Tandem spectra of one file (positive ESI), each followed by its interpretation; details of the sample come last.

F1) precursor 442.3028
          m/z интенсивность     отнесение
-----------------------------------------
       89.059          0.10     C4H9O2+
      133.093          0.05
      143.106          1.00    C8H15O2+
      144.110          0.21
      145.114          0.08
      171.065          0.08    C8H11O4+
      189.106          0.05
      214.088          0.05
      269.112          0.05
      321.128          0.07
      425.273          0.39 C20H41O9+ (NH3 lost)
      426.267          0.07 C19H40NO9+ (CH4 lost)
      440.322          0.07
      442.304          0.08 C20H44NO9+ (precursor)
What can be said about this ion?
Tentatively CCCCCC(=O)OCCOCCOCCOCCOCCOCCOCCO (C20H40O9, [M+NH4]+). This scan alone may not settle the call. Estimated probability 0.70. Elutes at 4.3 min.
Possible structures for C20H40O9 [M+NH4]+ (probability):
CCCCCC(=O)OCCOCCOCCOCCOCCOCCOCCO (0.70)
something else (0.30)

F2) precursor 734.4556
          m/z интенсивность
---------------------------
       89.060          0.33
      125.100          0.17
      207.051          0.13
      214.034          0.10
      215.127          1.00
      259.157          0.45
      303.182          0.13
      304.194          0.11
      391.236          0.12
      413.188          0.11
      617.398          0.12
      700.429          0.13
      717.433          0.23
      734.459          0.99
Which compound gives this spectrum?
Low-mass fragments fit 89.060 C4H9O2+. Commonly read as 89.060 (polyethylene glycol unit), though other structures fit. Elutes at 4.1 min.

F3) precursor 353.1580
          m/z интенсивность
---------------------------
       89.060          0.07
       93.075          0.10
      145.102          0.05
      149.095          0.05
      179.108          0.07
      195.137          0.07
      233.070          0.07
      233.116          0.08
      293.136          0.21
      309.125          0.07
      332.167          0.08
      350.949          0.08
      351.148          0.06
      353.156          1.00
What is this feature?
Tentative composition C16H26NaO7+. This scan alone may not settle the call. Elutes at 4.1 min.

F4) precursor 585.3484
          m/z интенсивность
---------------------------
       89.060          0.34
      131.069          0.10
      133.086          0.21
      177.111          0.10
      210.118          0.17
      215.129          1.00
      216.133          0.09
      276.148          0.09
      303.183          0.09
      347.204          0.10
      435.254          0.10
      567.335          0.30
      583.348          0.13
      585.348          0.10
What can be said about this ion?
Tentative composition C27H53O13+. This scan alone may not settle the call. Elutes at 4.0 min.

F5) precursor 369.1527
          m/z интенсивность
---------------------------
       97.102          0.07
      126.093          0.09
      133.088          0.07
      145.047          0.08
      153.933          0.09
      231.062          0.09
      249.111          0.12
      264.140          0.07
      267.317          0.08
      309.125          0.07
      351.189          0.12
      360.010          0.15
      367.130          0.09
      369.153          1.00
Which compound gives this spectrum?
Tentative composition C16H26NaO8+. This scan alone may not settle the call. Elutes at 4.1 min.

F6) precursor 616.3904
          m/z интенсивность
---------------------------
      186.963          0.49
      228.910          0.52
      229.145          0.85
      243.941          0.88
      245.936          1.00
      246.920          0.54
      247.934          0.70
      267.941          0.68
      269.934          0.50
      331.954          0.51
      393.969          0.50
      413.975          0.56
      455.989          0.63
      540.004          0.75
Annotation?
Tentative composition C28H58NO13+. This scan alone may not settle the call. Much of the strong signal is not assigned to this ion. Elutes at 4.3 min.

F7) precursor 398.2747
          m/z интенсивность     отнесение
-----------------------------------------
       99.084          0.07
      113.094          0.05
      115.958          0.05
      143.106          1.00    C8H15O2+
      177.122          0.07
      221.943          0.05
      255.125          0.08
      324.110          0.06
      339.992          0.06
      347.137          0.06
      366.997          0.08
      368.001          0.06
      381.250          0.23 C18H37O8+ (NH3 lost)
      393.994          0.06
Identity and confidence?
Tentative composition C18H40NO8+. Estimated probability 0.63. Elutes at 4.3 min.
Possible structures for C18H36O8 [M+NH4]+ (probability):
CCCCCC(=O)OCCOCCOCCOCCOCCOCCO (0.10)
CCC(C)C1C(CO)OC(OC(C)(CC)CC(CO)OCO)C(O)C1O (0.07)
CC(=O)CCCCOCCOCCOCCOCCOCCOCCO (0.06)
CCC1(COCCOCCOCCOCCOCCOCCO)COC1 (0.06)
something else (0.71)

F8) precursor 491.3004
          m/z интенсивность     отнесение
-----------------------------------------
       80.055          0.17
       87.044          0.38     C4H7O2+
       89.059          1.00
      102.067          0.28
      124.080          0.25
      133.086          0.98
      146.094          0.24
      155.100          0.54
      156.101          0.14
      177.113          0.81
      199.125          0.47
      210.114          0.23
      221.141          0.45
      489.231          0.82
What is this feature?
Tentative composition C28H43O7+. This scan alone may not settle the call. Estimated probability 0.76. Elutes at 3.9 min.

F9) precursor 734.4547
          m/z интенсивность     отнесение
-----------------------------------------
       93.071          0.04       C7H9+
      133.084          0.06
      171.097          0.06
      215.126          0.41   C11H19O4+
      216.132          0.09
      221.135          0.06
      259.151          0.07
      303.181          0.07   C15H27O6+
      347.205          0.05   C17H31O7+
      635.402          0.05 C32H59O12+ (CH9NO4 lost)
      699.416          0.05 C33H63O15+ (H2O + NH3 lost)
      717.437          0.09
      718.439          0.09
      734.452          1.00 C33H68NO16+ (precursor)
Best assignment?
C33H68NO16+; most likely C33H64O16 as [M+NH4]+. No structure assigned. This scan alone may not settle the call. Estimated probability 0.80. Elutes at 4.1 min.

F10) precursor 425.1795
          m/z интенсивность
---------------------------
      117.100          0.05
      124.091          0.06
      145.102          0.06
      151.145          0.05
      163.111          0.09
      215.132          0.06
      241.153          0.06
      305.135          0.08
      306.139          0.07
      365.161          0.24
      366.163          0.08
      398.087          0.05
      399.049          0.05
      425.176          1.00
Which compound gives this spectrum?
Unknown. Elutes at 4.2 min.

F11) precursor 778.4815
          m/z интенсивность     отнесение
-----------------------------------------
       89.059          0.18     C4H9O2+
      133.084          0.11
      170.098          0.07
      215.129          1.00  C14H17NO+•
      216.133          0.10
      259.160          0.16
      303.179          0.23   C15H27O6+
      315.068          0.08
      380.941          0.07
      677.394          0.07  C30H61O16+
      745.589          0.13
      761.434          0.08
      761.470          0.10
      778.480          0.56 C35H72NO17+ (precursor)
Which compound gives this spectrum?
Composition C35H72NO17+; not identified further. This scan alone may not settle the call. Estimated probability 0.92. Elutes at 4.2 min.

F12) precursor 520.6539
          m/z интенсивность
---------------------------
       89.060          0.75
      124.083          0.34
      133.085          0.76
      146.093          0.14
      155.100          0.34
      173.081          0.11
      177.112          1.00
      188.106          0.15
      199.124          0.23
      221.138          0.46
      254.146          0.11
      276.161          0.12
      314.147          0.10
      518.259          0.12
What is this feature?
Low-mass fragments fit 89.060 C4H9O2+. Commonly read as 89.060 (polyethylene glycol unit), though other structures fit. Elutes at 4.0 min.

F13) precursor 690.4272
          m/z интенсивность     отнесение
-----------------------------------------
       89.058          0.15
      177.116          0.09  C11H15NO+•
      215.130          0.49  C14H17NO+•
      216.129          0.13
      221.137          0.06   C10H21O5+
      259.157          0.15 C16H21NO2+•
      260.155          0.04
      293.137          0.05   C16H21O5+
      303.186          0.11
      435.253          0.06
      479.270          0.05
      673.391          0.08
      674.394          0.06 C30H60NO15+ (CH4 lost)
      690.427          1.00 C31H64NO15+ (precursor)
Best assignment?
Composition C31H64NO15+; not identified further. This scan alone may not settle the call. Estimated probability 0.92. Elutes at 4.1 min.

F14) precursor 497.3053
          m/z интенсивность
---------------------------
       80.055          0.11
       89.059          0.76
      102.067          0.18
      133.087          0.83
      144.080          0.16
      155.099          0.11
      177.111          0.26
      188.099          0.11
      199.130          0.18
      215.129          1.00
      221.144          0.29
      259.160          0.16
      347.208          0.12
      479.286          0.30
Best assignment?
Low-mass fragments fit 89.059 C4H9O2+. Commonly read as 89.059 (polyethylene glycol unit), though other structures fit. Elutes at 3.9 min.

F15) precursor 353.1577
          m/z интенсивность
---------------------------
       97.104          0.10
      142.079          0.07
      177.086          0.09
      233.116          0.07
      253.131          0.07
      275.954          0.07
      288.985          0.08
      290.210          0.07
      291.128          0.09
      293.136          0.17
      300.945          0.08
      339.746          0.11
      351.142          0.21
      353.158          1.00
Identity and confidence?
Tentative composition C16H26NaO7+. This scan alone may not settle the call. Elutes at 4.1 min.

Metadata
Sample origin: Homo sapiens
MS platform: maXis
Study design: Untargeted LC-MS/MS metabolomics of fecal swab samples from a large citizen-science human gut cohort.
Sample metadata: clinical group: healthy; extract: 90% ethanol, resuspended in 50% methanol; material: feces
Study: AmericanGut3K dataset
Tags: Fecal
